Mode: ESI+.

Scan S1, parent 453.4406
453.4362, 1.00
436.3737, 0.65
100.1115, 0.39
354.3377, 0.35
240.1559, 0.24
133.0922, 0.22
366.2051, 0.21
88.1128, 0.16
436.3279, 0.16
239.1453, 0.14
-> By mass alone: 100.1115 C6H14N+, 88.1128 C5H14N+. No confident formula. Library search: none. Observed at 2.6 min.

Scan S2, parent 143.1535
143.1534, 1.00 <C8H19N2+ precursor>
101.1080, 0.33 <C5H13N2+ (C3H6 lost)>
59.0635, 0.23
84.0815, 0.17 <C5H10N+ (C3H9N lost)>
102.0913, 0.12
125.1060, 0.03
60.0498, 0.02
60.0882, 0.01
83.0859, 0.01 <C6H11+ (C2H8N2 lost)>
71.9537, 0.01
-> Ion C8H19N2+, likely [M+H]+ of C8H18N2; structure open. Confidence 0.87. Observed at 2.6 min.
Ranked candidates for C8H18N2 [M+H]+: N,N'-di(propan-2-yl)ethene-1,2-diamine, CC(C)NC=CNC(C)C: 6%; N,N'-di(propan-2-yl)ethanimidamide, CC(=NC(C)C)NC(C)C: 6%; something else: 88%

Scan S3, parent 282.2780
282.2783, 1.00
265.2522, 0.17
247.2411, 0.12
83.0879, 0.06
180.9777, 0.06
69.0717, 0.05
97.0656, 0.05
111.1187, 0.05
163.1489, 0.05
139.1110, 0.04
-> Ion C18H36NO+, likely [M+H]+ of C18H35NO; structure open. Observed at 2.6 min.

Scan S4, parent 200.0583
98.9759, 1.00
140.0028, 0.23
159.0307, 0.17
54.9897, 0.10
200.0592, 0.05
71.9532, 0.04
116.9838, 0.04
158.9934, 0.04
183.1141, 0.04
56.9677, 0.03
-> Likely calcium adduct ion: CaC7H14NO3+. Confidence 0.58. Observed at 2.6 min.

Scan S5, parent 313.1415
149.0225, 1.00 <C8H5O3+ (C11H16O lost)>
91.0550, 0.83 <C7H7+>
313.1422, 0.57 <C19H21O4+ precursor>
205.0869, 0.31 <C12H13O3+ (C7H8O lost)>
226.1479, 0.08
271.9443, 0.07
271.1488, 0.07
65.0418, 0.06
239.0569, 0.05
121.0289, 0.05 <C7H5O2+ (C12H16O2 lost)>
-> Likely Benzyl butyl phthalate, CCCCOC(=O)c1ccccc1C(=O)OCc1ccccc1 or a close isomer (C19H20O4, [M+H]+). Class: Benzene and substituted derivatives. This scan alone may not settle the call. Confidence 0.76. Observed at 2.6 min.
Ranked candidates for C19H20O4 [M+H]+: Benzyl butyl phthalate, CCCCOC(=O)c1ccccc1C(=O)OCc1ccccc1: 76%; something else: 24%

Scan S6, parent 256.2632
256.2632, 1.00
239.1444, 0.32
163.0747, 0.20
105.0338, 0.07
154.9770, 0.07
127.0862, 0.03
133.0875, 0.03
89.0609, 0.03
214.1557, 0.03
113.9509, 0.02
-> Tentative composition C16H34NO+. Observed at 2.7 min.

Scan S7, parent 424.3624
239.1478, 1.00 <C10H23O6+ (C12H27N lost)>
407.3350, 0.40 <C22H47O6+ (NH3 lost)>
133.0863, 0.18
364.3582, 0.17
89.0607, 0.11
325.2840, 0.07
88.1126, 0.06
85.0286, 0.06 <C4H5O2+>
177.1119, 0.06
323.2238, 0.04
-> Tentative composition C22H50NO6+. Confidence 0.53. Observed at 2.7 min.
Ranked candidates for C22H46O6 [M+NH4]+: Laureth-5, CCCCCCCCCCCCOCCOCCOCCOCCOCCO: 20%; something else: 80%

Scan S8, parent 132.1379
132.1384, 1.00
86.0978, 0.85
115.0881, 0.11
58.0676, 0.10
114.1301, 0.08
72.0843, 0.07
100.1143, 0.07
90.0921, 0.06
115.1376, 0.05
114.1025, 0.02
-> Ion formula C7H18NO+; adduct and structure open. This scan alone may not settle the call. Observed at 2.6 min.

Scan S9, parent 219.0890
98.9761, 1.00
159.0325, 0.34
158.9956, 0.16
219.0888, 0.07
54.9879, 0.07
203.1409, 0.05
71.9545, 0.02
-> Likely metal adduct ion. Confidence 0.71. Observed at 2.7 min.

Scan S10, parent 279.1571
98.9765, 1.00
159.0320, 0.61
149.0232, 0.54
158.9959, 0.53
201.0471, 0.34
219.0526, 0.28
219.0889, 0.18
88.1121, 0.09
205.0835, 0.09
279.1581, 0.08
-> Likely calcium adduct ion: CaC10H27N2O4+. Confidence 0.73. Observed at 2.6 min.

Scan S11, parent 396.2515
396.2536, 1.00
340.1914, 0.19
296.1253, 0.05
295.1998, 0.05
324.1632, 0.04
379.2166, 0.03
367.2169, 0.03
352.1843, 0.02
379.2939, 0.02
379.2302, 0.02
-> Losses from the precursor: C4H8 to 340.1914. Tentative formulas, best first: C25H34NO3+, score 0.27. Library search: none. Observed at 2.7 min.

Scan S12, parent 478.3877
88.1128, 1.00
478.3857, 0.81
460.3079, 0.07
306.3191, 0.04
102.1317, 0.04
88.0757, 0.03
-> By mass alone: 88.1128 C5H14N+. Tentative formulas, best first: C29H52NO4+, score 0.51. The first would be C29H51NO4 as [M+H]+. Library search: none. Observed at 2.6 min.

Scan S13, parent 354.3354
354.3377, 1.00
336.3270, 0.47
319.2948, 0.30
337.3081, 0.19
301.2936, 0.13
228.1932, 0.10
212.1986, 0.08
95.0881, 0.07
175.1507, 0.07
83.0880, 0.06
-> Ion formula C22H44NO2+; adduct and structure open. This scan alone may not settle the call. Observed at 2.6 min.

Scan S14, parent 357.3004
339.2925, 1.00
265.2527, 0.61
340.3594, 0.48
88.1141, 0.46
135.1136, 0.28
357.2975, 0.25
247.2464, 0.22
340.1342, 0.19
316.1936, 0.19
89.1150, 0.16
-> Tentative composition C21H41O4+. Observed at 2.8 min.

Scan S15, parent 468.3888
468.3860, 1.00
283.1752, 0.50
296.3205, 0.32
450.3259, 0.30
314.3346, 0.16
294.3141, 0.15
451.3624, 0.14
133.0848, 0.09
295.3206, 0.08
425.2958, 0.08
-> Ion formula C24H54NO7+; adduct and structure open. This scan alone may not settle the call. Observed at 2.8 min.

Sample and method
Organism: Mus musculus
Enos background: +/+
Health: diabetic
Genotype: db/db
Material: sciatic nerve
Study: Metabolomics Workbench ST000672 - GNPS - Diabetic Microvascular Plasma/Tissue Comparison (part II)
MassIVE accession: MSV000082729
